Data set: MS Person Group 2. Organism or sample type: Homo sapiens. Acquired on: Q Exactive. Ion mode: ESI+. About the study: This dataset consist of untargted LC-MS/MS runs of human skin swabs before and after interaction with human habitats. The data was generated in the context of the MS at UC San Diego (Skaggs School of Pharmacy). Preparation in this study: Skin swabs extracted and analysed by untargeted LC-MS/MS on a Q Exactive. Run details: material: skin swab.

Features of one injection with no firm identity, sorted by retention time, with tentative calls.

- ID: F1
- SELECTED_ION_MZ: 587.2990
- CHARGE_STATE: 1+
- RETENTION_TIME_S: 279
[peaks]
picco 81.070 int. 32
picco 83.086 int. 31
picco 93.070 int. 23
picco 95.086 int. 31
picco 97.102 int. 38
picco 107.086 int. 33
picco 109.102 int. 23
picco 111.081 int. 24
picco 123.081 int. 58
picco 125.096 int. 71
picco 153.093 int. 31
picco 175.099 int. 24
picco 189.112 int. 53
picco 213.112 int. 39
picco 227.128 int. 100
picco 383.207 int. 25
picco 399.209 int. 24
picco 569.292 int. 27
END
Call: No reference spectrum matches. No confident formula. Low-mass fragments fit 107.086 C8H11+, 97.102 C7H13+, 81.070 C6H9+.

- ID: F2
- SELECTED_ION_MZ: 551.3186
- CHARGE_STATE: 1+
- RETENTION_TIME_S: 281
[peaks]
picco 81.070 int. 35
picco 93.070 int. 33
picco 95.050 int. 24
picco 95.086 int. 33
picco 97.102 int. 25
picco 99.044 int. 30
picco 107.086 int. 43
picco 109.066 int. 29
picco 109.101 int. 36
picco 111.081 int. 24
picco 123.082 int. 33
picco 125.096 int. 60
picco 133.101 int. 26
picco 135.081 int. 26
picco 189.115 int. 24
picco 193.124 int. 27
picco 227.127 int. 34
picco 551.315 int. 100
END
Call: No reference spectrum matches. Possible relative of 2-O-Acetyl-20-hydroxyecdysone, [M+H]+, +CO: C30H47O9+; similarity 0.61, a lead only. No confident formula. Low-mass fragments fit 109.101 C8H13+, 107.086 C8H11+, 81.070 C6H9+.

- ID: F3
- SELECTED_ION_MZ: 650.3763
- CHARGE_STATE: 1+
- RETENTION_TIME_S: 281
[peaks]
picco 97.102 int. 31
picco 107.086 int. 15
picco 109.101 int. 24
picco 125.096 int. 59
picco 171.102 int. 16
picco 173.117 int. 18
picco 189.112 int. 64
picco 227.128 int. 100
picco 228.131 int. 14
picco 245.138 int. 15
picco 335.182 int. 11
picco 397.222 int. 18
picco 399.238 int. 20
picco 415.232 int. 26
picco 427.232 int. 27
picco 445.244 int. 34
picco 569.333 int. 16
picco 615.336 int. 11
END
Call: Main product ions: 445.244 C22H37O9+, 227.128 C12H19O4+, 189.112 C9H17O4+. Tentative composition C31H56NO13+.

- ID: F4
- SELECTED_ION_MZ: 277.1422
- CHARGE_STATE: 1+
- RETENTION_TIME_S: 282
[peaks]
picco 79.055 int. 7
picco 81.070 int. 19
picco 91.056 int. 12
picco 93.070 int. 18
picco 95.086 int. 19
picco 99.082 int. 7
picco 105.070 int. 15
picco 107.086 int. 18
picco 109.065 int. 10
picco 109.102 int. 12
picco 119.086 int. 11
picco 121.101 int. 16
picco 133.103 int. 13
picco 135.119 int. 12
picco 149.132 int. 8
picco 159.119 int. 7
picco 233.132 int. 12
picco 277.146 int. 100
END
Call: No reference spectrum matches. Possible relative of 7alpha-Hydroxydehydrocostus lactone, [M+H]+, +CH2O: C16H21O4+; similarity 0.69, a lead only. No confident formula. Low-mass fragments fit 107.086 C8H11+, 95.086 C7H11+, 81.070 C6H9+.

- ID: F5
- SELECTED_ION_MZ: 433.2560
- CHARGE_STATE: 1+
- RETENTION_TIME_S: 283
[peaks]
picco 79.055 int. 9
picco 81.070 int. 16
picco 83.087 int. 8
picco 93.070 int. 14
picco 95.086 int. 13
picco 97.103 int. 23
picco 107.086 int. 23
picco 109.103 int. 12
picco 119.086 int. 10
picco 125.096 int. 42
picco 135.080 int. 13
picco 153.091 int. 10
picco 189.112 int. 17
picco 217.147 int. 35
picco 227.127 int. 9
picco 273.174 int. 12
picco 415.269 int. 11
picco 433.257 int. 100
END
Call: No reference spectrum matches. No confident formula. Low-mass fragments fit 107.086 C8H11+, 93.070 C7H9+, 81.070 C6H9+.

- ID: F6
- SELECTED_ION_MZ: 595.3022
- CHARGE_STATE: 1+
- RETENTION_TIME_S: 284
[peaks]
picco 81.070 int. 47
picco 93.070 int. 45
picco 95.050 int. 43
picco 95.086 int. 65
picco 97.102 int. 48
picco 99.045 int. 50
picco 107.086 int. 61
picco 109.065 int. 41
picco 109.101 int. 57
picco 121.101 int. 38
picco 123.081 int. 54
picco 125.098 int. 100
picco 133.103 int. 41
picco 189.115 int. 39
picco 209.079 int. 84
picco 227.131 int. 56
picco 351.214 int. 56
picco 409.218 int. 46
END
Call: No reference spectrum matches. No confident formula. Low-mass fragments fit 109.101 C8H13+, 107.086 C8H11+, 95.086 C7H11+.

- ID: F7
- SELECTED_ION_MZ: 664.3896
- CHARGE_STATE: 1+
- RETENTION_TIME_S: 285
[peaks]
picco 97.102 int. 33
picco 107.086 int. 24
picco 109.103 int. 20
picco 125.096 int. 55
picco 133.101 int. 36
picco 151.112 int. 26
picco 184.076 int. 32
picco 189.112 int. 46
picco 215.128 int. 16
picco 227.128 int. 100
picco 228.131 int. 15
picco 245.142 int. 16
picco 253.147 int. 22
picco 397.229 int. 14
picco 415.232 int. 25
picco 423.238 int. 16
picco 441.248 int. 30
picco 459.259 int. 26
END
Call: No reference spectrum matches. No confident formula. Low-mass fragments fit 151.112 C10H15O+, 133.101 C10H13+, 97.102 C7H13+.

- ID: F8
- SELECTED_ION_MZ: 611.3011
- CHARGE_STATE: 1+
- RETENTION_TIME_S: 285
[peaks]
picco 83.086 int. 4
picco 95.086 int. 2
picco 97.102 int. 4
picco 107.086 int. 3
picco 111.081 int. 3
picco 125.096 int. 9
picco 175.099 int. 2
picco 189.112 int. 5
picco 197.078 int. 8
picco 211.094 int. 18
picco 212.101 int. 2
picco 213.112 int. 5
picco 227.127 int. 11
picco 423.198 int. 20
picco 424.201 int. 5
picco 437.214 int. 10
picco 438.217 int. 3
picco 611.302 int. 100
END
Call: Main product ions: 423.198 C20H32NaO8+, 227.127 C12H19O4+, 211.094 C9H16NaO4+. Tentative composition C29H48NaO12+.

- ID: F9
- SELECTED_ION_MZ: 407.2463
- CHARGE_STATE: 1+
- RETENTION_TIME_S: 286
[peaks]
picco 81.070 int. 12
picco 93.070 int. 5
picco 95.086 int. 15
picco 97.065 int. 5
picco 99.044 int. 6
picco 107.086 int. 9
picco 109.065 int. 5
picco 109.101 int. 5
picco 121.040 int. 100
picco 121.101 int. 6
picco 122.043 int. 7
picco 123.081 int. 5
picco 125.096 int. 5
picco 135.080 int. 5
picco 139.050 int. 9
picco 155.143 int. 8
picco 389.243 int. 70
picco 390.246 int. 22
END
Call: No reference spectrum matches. No confident formula. Low-mass fragments fit 107.086 C8H11+, 95.086 C7H11+, 81.070 C6H9+.

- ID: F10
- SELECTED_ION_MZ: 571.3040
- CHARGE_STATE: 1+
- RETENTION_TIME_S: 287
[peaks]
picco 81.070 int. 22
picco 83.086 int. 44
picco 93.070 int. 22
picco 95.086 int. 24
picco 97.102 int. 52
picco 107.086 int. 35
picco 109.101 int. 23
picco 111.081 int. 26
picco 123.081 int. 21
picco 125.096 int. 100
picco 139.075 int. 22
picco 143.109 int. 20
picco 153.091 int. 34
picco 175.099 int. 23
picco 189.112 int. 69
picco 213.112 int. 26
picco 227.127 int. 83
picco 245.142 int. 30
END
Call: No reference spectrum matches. Candidate ion formulas, none certain: C28H47N2O8S+ 0.23. Low-mass fragments fit 107.086 C8H11+, 97.102 C7H13+, 83.086 C6H11+.

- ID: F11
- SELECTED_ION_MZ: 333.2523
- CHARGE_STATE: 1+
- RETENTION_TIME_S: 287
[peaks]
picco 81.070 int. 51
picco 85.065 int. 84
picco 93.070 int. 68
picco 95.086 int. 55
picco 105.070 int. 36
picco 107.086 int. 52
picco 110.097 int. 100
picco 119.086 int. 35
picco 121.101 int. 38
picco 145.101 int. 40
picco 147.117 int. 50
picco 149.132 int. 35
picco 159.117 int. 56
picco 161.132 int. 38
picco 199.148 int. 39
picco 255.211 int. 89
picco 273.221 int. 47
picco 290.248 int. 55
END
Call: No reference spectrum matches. Candidate ion formulas, none certain: C20H33N2O2+ 0.23. Neutral losses: HNCO to 290.248. Low-mass fragments fit 110.097 C7H12N+, 93.070 C7H9+, 85.065 C5H9O+.

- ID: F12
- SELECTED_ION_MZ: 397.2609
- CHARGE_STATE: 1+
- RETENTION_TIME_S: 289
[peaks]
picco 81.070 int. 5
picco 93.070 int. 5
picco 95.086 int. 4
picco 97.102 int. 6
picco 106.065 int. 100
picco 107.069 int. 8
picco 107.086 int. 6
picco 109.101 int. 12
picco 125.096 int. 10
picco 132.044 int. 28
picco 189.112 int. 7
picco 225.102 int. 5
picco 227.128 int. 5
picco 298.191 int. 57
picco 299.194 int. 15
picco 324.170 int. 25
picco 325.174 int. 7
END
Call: Likely formula C23H32N4O2 ([M+H]+, ion C23H33N4O2+). Class: Benzene and substituted derivatives. Estimated probability 0.78.
Chance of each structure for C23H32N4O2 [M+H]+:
- CCCCNC(=O)Nc1ccc(Cc2ccc(NC(=O)NCCCC)cc2)cc1 43%
- CC(C)CNC(=O)Nc1ccc(Cc2ccc(NC(=O)NCC(C)C)cc2)cc1 5%
- other 52%

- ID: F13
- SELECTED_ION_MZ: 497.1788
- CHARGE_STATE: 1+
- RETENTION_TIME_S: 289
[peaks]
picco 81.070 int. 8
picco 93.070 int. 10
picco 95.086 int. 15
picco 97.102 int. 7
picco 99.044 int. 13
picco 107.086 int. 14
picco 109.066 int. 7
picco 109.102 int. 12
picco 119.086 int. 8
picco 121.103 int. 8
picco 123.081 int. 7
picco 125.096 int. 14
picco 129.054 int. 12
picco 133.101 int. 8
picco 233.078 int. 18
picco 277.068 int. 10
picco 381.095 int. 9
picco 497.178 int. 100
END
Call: Tentative composition C25H30NaO9+. This ion alone may not settle the call. Estimated probability 0.63.

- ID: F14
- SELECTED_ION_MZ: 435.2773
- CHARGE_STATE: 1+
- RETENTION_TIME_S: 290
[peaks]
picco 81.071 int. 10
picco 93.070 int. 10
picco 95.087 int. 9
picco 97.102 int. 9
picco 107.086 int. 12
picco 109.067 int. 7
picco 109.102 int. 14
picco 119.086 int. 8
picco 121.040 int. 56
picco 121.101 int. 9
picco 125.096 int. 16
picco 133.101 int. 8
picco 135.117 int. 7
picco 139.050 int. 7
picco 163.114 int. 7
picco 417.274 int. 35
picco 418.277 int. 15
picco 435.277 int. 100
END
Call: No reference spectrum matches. No confident formula. Low-mass fragments fit 109.102 C8H13+, 107.086 C8H11+, 93.070 C7H9+.

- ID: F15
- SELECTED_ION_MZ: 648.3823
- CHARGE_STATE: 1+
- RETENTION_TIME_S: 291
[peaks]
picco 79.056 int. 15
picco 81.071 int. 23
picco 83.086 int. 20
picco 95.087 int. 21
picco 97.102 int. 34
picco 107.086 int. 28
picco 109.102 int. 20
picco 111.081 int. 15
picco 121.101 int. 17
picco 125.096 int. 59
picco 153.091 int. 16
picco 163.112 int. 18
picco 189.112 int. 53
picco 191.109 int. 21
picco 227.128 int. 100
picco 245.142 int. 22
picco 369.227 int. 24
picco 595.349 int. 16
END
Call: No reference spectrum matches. No confident formula. Low-mass fragments fit 107.086 C8H11+, 97.102 C7H13+, 81.071 C6H9+.

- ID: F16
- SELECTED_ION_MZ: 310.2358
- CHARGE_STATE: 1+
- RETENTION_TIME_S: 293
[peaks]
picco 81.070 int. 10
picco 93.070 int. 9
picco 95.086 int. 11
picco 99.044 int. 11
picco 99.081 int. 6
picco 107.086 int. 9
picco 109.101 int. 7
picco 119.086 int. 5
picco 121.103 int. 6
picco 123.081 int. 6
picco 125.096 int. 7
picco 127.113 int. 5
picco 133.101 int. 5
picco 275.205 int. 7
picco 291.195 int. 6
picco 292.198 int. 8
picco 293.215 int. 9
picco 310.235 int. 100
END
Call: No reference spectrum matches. No confident formula. Low-mass fragments fit 99.044 C5H7O2+, 95.086 C7H11+, 81.070 C6H9+.

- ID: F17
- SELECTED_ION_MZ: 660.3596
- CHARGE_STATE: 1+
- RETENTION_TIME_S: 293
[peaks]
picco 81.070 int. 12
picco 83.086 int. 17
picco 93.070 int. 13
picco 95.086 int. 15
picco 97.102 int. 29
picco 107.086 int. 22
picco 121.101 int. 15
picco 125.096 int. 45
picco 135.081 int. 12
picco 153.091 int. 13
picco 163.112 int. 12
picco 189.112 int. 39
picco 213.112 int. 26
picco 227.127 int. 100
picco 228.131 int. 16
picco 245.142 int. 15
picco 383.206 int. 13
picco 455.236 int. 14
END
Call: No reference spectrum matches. Candidate ion formulas, none certain: C32H54NO13+ 0.63. Top candidate: [M+NH4]+ of C32H50O13. Low-mass fragments fit 107.086 C8H11+, 97.102 C7H13+, 83.086 C6H11+.

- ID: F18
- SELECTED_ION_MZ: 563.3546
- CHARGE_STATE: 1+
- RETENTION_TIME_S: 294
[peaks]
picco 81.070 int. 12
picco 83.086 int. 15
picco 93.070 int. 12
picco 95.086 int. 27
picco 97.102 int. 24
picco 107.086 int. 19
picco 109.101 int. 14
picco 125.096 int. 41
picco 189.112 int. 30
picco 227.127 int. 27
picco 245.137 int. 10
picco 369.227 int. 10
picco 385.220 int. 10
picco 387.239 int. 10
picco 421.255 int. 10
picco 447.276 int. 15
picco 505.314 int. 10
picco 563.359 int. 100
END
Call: Tentative composition C30H52NaO8+. This ion alone may not settle the call. Estimated probability 0.60.

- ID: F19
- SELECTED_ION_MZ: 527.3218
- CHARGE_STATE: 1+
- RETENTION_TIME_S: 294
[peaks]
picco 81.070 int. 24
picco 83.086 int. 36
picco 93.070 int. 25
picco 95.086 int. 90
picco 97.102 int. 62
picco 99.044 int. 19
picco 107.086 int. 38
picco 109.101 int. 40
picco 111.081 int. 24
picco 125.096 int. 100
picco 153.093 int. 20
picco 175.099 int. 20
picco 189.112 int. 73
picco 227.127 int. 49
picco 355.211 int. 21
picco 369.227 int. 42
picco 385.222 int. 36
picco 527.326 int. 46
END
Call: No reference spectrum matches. Candidate ion formulas, none certain: C28H47O9+ 0.80. Low-mass fragments fit 109.101 C8H13+, 97.102 C7H13+, 95.086 C7H11+.

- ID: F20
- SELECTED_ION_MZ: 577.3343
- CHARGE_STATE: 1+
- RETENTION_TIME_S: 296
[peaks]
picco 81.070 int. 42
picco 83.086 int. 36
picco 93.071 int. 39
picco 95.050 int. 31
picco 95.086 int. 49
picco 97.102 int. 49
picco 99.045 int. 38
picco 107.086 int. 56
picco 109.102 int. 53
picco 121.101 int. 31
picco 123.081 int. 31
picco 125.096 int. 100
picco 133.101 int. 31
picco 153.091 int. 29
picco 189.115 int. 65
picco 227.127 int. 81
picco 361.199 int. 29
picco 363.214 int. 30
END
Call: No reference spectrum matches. No confident formula. Low-mass fragments fit 109.102 C8H13+, 107.086 C8H11+, 95.086 C7H11+.

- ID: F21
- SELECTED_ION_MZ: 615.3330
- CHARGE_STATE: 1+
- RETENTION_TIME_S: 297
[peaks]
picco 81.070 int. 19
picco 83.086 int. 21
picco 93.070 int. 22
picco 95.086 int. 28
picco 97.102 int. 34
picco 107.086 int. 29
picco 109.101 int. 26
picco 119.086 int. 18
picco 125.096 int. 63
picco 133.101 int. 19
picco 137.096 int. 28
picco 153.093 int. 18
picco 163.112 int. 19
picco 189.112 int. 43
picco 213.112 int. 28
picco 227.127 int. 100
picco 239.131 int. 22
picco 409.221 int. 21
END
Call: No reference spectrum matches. Candidate ion formulas, none certain: C29H52NaO12+ 0.08. Low-mass fragments fit 137.096 C9H13O+, 107.086 C8H11+, 97.102 C7H13+.

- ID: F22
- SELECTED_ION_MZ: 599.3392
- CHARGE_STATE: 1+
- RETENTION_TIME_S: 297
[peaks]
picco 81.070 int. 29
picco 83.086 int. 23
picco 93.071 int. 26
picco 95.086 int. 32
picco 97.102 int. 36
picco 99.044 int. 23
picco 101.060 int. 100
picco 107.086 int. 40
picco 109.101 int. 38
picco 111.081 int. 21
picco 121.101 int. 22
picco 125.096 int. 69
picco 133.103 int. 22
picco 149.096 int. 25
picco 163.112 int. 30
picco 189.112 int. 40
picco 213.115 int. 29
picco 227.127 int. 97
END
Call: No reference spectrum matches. No confident formula. Low-mass fragments fit 109.101 C8H13+, 107.086 C8H11+, 101.060 C5H9O2+.

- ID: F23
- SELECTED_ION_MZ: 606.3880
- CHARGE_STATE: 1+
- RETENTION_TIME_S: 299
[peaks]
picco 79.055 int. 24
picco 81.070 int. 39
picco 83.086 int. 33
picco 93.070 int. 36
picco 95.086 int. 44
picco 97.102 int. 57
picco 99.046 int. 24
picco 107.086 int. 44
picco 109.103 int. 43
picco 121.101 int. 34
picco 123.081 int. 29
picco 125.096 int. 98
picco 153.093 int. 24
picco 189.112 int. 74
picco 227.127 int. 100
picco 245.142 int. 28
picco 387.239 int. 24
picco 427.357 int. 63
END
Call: Fragments: 227.127 C12H19O4+, 189.112 C9H17O4+. Tentative composition C30H56NO11+. Estimated probability 0.88.

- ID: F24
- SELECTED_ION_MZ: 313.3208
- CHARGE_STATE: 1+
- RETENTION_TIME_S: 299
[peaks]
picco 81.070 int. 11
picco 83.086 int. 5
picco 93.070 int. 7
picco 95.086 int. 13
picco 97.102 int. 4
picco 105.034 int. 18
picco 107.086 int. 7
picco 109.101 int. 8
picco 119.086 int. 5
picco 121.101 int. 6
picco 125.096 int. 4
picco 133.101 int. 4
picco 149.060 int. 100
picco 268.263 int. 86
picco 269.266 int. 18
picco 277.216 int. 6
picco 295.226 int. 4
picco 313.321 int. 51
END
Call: Tentative composition C19H41N2O+.

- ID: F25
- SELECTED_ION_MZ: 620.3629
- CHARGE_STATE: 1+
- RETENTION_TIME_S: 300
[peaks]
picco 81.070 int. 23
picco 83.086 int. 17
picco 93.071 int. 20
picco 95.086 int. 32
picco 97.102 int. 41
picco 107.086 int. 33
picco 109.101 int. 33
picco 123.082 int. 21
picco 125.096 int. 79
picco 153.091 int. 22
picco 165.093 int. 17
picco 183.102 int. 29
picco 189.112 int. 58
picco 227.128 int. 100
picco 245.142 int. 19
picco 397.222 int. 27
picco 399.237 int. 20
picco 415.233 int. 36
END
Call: Tentative composition C30H54NO12+.
